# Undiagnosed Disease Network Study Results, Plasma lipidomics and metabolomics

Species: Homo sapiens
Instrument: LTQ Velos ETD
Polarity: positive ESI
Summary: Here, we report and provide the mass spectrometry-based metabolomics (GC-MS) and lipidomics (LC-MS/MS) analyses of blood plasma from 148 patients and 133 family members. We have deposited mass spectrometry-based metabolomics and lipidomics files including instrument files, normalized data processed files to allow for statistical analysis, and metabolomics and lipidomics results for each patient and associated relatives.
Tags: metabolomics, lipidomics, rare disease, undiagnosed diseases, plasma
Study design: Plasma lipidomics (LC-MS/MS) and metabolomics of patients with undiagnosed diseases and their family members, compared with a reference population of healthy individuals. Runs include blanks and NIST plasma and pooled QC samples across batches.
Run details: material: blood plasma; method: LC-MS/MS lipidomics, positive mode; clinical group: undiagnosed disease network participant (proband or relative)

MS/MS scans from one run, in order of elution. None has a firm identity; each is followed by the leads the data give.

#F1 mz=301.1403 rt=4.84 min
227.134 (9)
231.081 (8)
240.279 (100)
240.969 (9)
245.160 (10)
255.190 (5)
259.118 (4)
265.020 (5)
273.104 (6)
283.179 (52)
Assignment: Composition C16H22NaO4+; not identified further. Another ion of the same compound would help confirm this.

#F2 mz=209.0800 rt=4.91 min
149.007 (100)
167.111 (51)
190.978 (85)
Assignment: Ion formula probably C11H13O4+. This scan alone may not settle the call. Much of the strong signal is not assigned to this ion.

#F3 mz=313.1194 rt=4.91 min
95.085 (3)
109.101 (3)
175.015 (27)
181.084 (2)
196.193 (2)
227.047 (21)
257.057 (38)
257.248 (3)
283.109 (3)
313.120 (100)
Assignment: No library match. Candidate ion formulas, none certain: C15H22O5P+ (72% of fragment height); C16H22ClO4+ (72% of fragment height); C20H18NaO2+ (72% of fragment height). The first would be C15H21O5P as [M+H]+. If C15H22O5P+: fragments: 283.109 C14H20O4P+, 257.057 C11H14O5P+, 227.047 C10H12O4P+, 175.015 C6H8O4P+, 109.101 C8H13+, 95.085 C7H11+. Mass differences fit C4H8 to 257.057.

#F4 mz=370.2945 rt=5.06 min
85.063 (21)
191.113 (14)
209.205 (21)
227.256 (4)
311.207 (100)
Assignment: Ion formula probably C21H40NO4+. This scan alone may not settle the call.

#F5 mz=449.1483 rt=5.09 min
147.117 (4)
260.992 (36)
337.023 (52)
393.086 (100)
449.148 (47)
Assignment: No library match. Candidate ion formulas, none certain: C19H31O8P2+ (90% of fragment height); C24H27NaO5P+ (90% of fragment height). Mass differences fit C4H8 to 393.086.

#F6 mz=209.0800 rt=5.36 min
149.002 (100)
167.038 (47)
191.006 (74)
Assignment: Ion formula probably C11H13O4+. This scan alone may not settle the call. Much of the strong signal is not assigned to this ion.

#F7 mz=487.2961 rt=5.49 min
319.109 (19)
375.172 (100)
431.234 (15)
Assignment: [M+H]+ of C29H43O4P; best candidate, uncertain: CC(C)(C)c1cc2c(c(C(C)(C)C)c1)OP(=O)(O)Oc1c(cc(C(C)(C)C)cc1C(C)(C)C)C2. Class: Organic phosphoric acids and derivatives.
Candidates for C29H43O4P [M+H]+, with the chance of each: CC(C)(C)c1cc2c(c(C(C)(C)C)c1)OP(=O)(O)Oc1c(cc(C(C)(C)C)cc1C(C)(C)C)C2 0.54; CC(C)(C)c1ccc2c(C(C)(C)C)c1Cc1c(C(C)(C)C)ccc(c1C(C)(C)C)OP(=O)(O)O2 0.04; COP1(=O)Oc2c(cc(C(C)(C)C)cc2C(C)(C)C)-c2cc(C(C)(C)C)cc(C(C)(C)C)c2O1 0.04; CC(C)(C)c1cc2c(c(C(C)(C)C)c1)Cc1c(cc(C(C)(C)C)cc1C(C)(C)C)OP(=O)(O)O2 0.04; other 0.34
Peak formulas, by exact mass: 319.109 C17H20O4P+; 375.172 C21H28O4P+; 431.234 C25H36O4P+ (C4H8 lost)

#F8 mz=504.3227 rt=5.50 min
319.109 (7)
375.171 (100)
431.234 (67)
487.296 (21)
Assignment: Ion formula probably C29H47NO4P+.
Candidates for C29H43O4P [M+NH4]+, with the chance of each: CC(C)(C)c1cc2c(c(C(C)(C)C)c1)OP(=O)(O)Oc1c(cc(C(C)(C)C)cc1C(C)(C)C)C2 0.47; other 0.53
Peak formulas, by exact mass: 319.109 C17H20O4P+; 375.171 C21H28O4P+; 431.234 C25H36O4P+ (C4H11N lost); 487.296 C29H44O4P+ (NH3 lost)

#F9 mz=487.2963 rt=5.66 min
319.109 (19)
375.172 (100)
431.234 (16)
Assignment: [M+H]+ of C29H43O4P; best candidate, uncertain: CC(C)(C)c1cc2c(c(C(C)(C)C)c1)OP(=O)(O)Oc1c(cc(C(C)(C)C)cc1C(C)(C)C)C2. Class: Organic phosphoric acids and derivatives.
Candidates for C29H43O4P [M+H]+, with the chance of each: CC(C)(C)c1cc2c(c(C(C)(C)C)c1)OP(=O)(O)Oc1c(cc(C(C)(C)C)cc1C(C)(C)C)C2 0.53; CC(C)(C)c1ccc2c(C(C)(C)C)c1Cc1c(C(C)(C)C)ccc(c1C(C)(C)C)OP(=O)(O)O2 0.04; COP1(=O)Oc2c(cc(C(C)(C)C)cc2C(C)(C)C)-c2cc(C(C)(C)C)cc(C(C)(C)C)c2O1 0.04; CC(C)(C)c1cc2c(c(C(C)(C)C)c1)Cc1c(cc(C(C)(C)C)cc1C(C)(C)C)OP(=O)(O)O2 0.04; other 0.35
Peak formulas, by exact mass: 319.109 C17H20O4P+; 375.172 C21H28O4P+; 431.234 C25H36O4P+ (C4H8 lost)

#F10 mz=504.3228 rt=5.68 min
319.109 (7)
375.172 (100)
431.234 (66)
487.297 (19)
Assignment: Ion formula probably C29H47NO4P+.
Candidates for C29H43O4P [M+NH4]+, with the chance of each: CC(C)(C)c1cc2c(c(C(C)(C)C)c1)OP(=O)(O)Oc1c(cc(C(C)(C)C)cc1C(C)(C)C)C2 0.47; other 0.53
Peak formulas, by exact mass: 319.109 C17H20O4P+; 375.172 C21H28O4P+; 431.234 C25H36O4P+ (C4H11N lost); 487.297 C29H44O4P+ (NH3 lost)

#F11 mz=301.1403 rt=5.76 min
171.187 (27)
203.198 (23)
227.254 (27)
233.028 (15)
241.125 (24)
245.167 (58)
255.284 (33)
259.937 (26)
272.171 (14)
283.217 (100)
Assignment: Composition C16H22NaO4+; not identified further. Another ion of the same compound would help confirm this.

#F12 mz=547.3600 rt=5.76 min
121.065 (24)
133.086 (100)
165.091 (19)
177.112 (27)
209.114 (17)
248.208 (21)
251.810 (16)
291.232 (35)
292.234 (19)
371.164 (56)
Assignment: Ion formula probably C32H51O7+.

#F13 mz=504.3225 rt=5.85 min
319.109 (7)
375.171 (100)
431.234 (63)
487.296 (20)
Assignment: Ion formula probably C29H47NO4P+.
Candidates for C29H43O4P [M+NH4]+, with the chance of each: CC(C)(C)c1cc2c(c(C(C)(C)C)c1)OP(=O)(O)Oc1c(cc(C(C)(C)C)cc1C(C)(C)C)C2 0.47; other 0.53
Peak formulas, by exact mass: 319.109 C17H20O4P+; 375.171 C21H28O4P+; 431.234 C25H36O4P+ (C4H11N lost); 487.296 C29H44O4P+ (NH3 lost)

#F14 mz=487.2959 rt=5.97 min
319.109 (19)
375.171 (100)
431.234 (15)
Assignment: [M+H]+ of C29H43O4P; best candidate, uncertain: CC(C)(C)c1cc2c(c(C(C)(C)C)c1)OP(=O)(O)Oc1c(cc(C(C)(C)C)cc1C(C)(C)C)C2. Class: Organic phosphoric acids and derivatives.
Candidates for C29H43O4P [M+H]+, with the chance of each: CC(C)(C)c1cc2c(c(C(C)(C)C)c1)OP(=O)(O)Oc1c(cc(C(C)(C)C)cc1C(C)(C)C)C2 0.54; CC(C)(C)c1ccc2c(C(C)(C)C)c1Cc1c(C(C)(C)C)ccc(c1C(C)(C)C)OP(=O)(O)O2 0.04; COP1(=O)Oc2c(cc(C(C)(C)C)cc2C(C)(C)C)-c2cc(C(C)(C)C)cc(C(C)(C)C)c2O1 0.04; CC(C)(C)c1cc2c(c(C(C)(C)C)c1)Cc1c(cc(C(C)(C)C)cc1C(C)(C)C)OP(=O)(O)O2 0.04; other 0.34
Peak formulas, by exact mass: 319.109 C17H20O4P+; 375.171 C21H28O4P+; 431.234 C25H36O4P+ (C4H8 lost)

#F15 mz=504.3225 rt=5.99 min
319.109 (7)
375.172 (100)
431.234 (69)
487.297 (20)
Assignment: Ion formula probably C29H47NO4P+.
Candidates for C29H43O4P [M+NH4]+, with the chance of each: CC(C)(C)c1cc2c(c(C(C)(C)C)c1)OP(=O)(O)Oc1c(cc(C(C)(C)C)cc1C(C)(C)C)C2 0.47; other 0.53
Peak formulas, by exact mass: 319.109 C17H20O4P+; 375.172 C21H28O4P+; 431.234 C25H36O4P+ (C4H11N lost); 487.297 C29H44O4P+ (NH3 lost)

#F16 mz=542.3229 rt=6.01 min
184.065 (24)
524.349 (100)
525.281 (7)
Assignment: Ion formula probably C28H49NO7P+. Much of the strong signal is not assigned to this ion.

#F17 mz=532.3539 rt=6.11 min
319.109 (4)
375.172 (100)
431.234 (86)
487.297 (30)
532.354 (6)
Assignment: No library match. Candidate ion formulas, none certain: C31H51NO4P+ (100% of fragment height). Mass differences fit C2H7N to 487.297.

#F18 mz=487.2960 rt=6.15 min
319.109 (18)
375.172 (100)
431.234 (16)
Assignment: [M+H]+ of C29H43O4P; best candidate, uncertain: CC(C)(C)c1cc2c(c(C(C)(C)C)c1)OP(=O)(O)Oc1c(cc(C(C)(C)C)cc1C(C)(C)C)C2. Class: Organic phosphoric acids and derivatives.
Candidates for C29H43O4P [M+H]+, with the chance of each: CC(C)(C)c1cc2c(c(C(C)(C)C)c1)OP(=O)(O)Oc1c(cc(C(C)(C)C)cc1C(C)(C)C)C2 0.54; CC(C)(C)c1ccc2c(C(C)(C)C)c1Cc1c(C(C)(C)C)ccc(c1C(C)(C)C)OP(=O)(O)O2 0.04; COP1(=O)Oc2c(cc(C(C)(C)C)cc2C(C)(C)C)-c2cc(C(C)(C)C)cc(C(C)(C)C)c2O1 0.04; CC(C)(C)c1cc2c(c(C(C)(C)C)c1)Cc1c(cc(C(C)(C)C)cc1C(C)(C)C)OP(=O)(O)O2 0.04; other 0.34
Peak formulas, by exact mass: 319.109 C17H20O4P+; 375.172 C21H28O4P+; 431.234 C25H36O4P+ (C4H8 lost)

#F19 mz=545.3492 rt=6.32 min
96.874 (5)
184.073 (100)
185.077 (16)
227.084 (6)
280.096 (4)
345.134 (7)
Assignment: Ion formula probably C31H50N2O4P+. Another ion of the same compound would help confirm this.
Peak formulas, by exact mass: 184.073 C5H15NO4P+; 227.084 C18H11+; 345.134 C18H22N2O3P+

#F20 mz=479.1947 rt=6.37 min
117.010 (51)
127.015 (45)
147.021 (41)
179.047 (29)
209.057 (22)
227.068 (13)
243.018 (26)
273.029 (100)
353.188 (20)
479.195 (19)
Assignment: C21H37O8P2+; most likely C21H36O8P2 as [M+H]+. No structure assigned.
Candidates for C21H36O8P2 [M+H]+, with the chance of each: COP(=O)(OC)OCC1(CO)COP(Oc2ccc(C(C)(C)C)cc2C(C)(C)C)OC1 (in silico) 0.13; other 0.87
Peak formulas, by exact mass: 127.015 C2H8O4P+; 147.021 C5H8O3P+; 179.047 C6H12O4P+; 209.057 C7H14O5P+; 243.018 C6H13O6P2+; 273.029 C7H15O7P2+; 353.188 C19H30O4P+; 479.195 precursor

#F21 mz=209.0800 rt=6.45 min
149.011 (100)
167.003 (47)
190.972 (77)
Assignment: Ion formula probably C11H13O4+. This scan alone may not settle the call. Much of the strong signal is not assigned to this ion.

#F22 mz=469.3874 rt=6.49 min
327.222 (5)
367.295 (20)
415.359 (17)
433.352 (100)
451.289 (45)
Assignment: Ion formula probably C28H53O5+. This scan alone may not settle the call. Much of the strong signal is not assigned to this ion.

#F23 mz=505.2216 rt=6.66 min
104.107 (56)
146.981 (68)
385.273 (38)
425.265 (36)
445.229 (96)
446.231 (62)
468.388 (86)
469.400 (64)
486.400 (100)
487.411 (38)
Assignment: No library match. No confident formula. Mass differences fit SO3 to 425.265. Small ions: 104.107 C5H14NO+. Often a marker: 104.107 (choline); isomers are possible.

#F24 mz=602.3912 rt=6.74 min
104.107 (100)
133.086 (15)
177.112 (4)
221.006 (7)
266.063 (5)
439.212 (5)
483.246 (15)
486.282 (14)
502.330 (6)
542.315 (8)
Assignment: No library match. No confident formula. Small ions: 133.086 C6H13O3+, 104.107 C5H14NO+. Often a marker: 104.107 (choline); isomers are possible.

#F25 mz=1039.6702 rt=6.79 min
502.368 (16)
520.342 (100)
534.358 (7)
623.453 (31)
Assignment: Ion formula probably C52H101N2O14P2+. This scan alone may not settle the call. Much of the strong signal is not assigned to this ion.

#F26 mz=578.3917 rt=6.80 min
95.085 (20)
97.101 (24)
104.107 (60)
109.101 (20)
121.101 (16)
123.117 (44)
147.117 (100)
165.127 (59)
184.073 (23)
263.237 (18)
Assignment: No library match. No confident formula. Small ions: 165.127 C11H17O+, 147.117 C11H15+, 123.117 C9H15+, 121.101 C9H13+, 109.101 C8H13+, 104.107 C5H14NO+, 97.101 C7H13+, 95.085 C7H11+. Often a marker: 104.107 (choline); isomers are possible.

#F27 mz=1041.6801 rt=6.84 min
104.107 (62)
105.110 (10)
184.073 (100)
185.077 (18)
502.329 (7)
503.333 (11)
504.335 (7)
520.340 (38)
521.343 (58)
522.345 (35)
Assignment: Ion formula probably C52H101N2O14P2+. The selected precursor is its M+2 isotope peak.

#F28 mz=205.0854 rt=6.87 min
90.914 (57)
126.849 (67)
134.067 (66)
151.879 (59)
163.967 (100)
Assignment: Ion formula probably C12H13O3+.

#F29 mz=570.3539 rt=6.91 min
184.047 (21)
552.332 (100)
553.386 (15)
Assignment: Composition C30H53NO7P+; not identified further. This scan alone may not settle the call. Much of the strong signal is not assigned to this ion.

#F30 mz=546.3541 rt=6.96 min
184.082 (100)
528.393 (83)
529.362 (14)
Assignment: Ion formula probably C28H53NO7P+. Another ion of the same compound would help confirm this.

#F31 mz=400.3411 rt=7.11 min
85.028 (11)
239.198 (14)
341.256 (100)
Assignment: Composition C23H46NO4+; not identified further.

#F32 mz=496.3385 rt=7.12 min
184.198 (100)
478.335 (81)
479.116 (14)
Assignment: Ion formula probably C24H51NO7P+. This scan alone may not settle the call. Much of the strong signal is not assigned to this ion.

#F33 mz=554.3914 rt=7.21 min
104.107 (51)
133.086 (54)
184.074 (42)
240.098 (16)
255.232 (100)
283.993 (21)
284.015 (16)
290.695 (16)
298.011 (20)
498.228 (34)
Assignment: Ion formula probably C26H57N3O7P+. This scan alone may not settle the call.
Peak formulas, by exact mass: 104.107 C5H14NO+; 184.074 C5H15NO4P+; 240.098 C10H14N3O4+; 255.232 C16H31O2+

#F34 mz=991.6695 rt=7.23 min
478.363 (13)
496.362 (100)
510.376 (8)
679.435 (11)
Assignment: Ion formula probably C48H101N2O14P2+. This scan alone may not settle the call.
Peak formulas, by exact mass: 478.363 C25H53NO5P+; 496.362 C28H50NO6+; 510.376 C29H52NO6+
